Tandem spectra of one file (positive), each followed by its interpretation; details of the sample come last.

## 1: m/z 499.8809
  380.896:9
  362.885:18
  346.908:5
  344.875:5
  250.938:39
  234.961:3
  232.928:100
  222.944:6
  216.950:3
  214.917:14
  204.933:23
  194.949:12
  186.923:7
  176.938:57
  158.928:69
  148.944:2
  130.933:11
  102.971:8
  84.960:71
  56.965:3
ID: Likely inorganic or metal-containing ion. (p = 0.80). RT 1.5 min.

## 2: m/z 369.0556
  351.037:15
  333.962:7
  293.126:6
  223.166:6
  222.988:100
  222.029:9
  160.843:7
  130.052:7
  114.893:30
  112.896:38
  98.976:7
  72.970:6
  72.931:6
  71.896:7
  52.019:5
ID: Likely inorganic or metal-containing ion. (p = 0.80). RT 1.8 min.

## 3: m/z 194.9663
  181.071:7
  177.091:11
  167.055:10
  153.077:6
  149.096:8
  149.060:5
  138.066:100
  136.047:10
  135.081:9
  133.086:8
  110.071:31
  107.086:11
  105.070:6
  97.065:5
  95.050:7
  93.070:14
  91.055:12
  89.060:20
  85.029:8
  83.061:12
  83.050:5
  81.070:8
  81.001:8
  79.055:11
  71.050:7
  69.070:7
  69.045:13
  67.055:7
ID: Unknown. RT 2.2 min.

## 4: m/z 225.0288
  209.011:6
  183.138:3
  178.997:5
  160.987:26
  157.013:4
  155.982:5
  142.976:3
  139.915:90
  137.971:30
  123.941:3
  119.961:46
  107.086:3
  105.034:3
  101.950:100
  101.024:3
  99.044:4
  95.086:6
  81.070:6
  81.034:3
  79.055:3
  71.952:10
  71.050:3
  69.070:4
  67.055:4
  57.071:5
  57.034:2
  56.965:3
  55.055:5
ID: Likely inorganic or metal-containing ion. (p = 0.80). RT 2.2 min.

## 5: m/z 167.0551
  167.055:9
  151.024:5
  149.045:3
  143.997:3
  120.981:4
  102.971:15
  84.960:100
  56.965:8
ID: C6H7N4O2+; most likely C6H6N4O2 as [M+H]+. No structure assigned. Much of the strong signal is not assigned to this ion. RT 2.9 min.

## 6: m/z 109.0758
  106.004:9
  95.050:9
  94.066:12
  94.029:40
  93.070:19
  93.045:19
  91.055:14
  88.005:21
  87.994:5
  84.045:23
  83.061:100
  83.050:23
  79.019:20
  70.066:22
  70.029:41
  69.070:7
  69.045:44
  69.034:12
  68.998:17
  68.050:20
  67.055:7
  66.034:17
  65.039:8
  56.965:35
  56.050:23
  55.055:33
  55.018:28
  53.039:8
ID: C6H9N2+; most likely C6H8N2 as [M+H]+. No structure assigned. Much of the strong signal is not assigned to this ion. RT 3.5 min.

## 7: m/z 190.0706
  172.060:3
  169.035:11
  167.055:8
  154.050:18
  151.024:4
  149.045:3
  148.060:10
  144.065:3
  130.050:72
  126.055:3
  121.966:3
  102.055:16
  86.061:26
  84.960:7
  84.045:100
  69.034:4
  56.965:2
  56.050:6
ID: [M+H]+ of C7H11NO5; best candidate, uncertain: N-acetyl-dl-glutamic acid, CC(=O)NC(CCC(=O)O)C(=O)O. Class: Carboxylic acids and derivatives. (p = 0.61). RT 4.1 min.
Candidates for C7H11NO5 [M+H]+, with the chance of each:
N-acetyl-dl-glutamic acid, CC(=O)NC(CCC(=O)O)C(=O)O, p=61%
other, p=39%

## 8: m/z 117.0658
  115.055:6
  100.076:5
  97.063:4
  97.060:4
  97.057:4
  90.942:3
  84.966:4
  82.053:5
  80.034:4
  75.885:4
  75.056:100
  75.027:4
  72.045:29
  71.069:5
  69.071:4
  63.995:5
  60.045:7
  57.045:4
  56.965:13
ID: C4H9N2O2+; most likely C4H8N2O2 as [M+H]+. No structure assigned. Class: Carboxylic acids and derivatives. A better scan would help confirm this. (p = 0.93). RT 4.3 min.
Candidates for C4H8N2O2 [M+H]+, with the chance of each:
CC(=O)NNC(C)=O, p=32%
N-Acetylglycinamide, CC(=O)NCC(N)=O, p=15%
other, p=53%

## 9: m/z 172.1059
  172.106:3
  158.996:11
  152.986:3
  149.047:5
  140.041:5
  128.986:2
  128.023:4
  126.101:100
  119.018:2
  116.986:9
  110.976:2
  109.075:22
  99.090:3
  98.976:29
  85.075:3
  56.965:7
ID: Precursor loses CH2O2 to 126.101. RT 4.4 min.

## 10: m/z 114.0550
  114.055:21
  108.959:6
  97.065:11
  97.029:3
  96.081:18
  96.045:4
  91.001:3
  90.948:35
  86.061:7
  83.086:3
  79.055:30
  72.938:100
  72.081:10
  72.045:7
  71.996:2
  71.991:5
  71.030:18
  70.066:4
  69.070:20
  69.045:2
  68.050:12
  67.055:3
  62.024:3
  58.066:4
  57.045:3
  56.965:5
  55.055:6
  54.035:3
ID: Tentative composition C5H8NO2+. RT 4.6 min.

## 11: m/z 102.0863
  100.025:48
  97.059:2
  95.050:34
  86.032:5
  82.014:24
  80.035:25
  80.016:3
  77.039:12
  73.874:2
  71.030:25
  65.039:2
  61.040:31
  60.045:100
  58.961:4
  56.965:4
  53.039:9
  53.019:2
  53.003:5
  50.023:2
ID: Unassigned. RT 4.7 min.

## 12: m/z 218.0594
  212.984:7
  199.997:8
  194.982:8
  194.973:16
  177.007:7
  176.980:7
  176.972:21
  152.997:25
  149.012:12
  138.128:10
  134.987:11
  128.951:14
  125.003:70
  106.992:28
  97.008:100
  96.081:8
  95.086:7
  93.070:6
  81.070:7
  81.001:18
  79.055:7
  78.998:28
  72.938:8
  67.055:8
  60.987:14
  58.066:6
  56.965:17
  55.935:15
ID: Small ions: 96.081 C6H10N+, 95.086 C7H11+, 81.070 C6H9+, 79.055 C6H7+, 67.055 C5H7+. RT 4.7 min.

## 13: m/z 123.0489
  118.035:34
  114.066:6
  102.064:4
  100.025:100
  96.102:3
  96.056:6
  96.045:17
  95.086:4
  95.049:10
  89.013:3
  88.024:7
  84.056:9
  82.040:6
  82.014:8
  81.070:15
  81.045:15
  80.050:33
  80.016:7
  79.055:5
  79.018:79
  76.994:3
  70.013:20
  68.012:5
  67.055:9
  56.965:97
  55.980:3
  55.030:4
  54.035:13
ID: Unknown. RT 4.9 min.

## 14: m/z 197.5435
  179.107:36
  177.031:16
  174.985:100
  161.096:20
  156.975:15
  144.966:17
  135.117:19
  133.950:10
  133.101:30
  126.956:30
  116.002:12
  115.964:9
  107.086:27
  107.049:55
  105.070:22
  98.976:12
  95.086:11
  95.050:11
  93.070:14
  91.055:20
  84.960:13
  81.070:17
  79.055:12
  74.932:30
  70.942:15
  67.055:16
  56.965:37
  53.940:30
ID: Unknown. RT 5.1 min.

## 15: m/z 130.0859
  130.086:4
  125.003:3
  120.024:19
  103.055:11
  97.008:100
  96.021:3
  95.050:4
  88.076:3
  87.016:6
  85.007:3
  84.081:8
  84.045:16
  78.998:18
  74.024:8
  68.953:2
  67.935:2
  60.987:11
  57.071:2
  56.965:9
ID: Tentative composition C6H12NO2+. Much of the strong signal is not assigned to this ion. RT 5.3 min.

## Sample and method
Species: Arabidopsis thaliana
Acquired on: Q Exactive
Material: leaves
Treatment: wounding
Genotype: wild type (Col)
Extract: methanol-water (1:1)
Setting: far-red enriched light
Time: 0 h after wounding
Method: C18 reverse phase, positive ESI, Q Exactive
Data set: Athaliana WT mutant 0-6h positive mode
Accession: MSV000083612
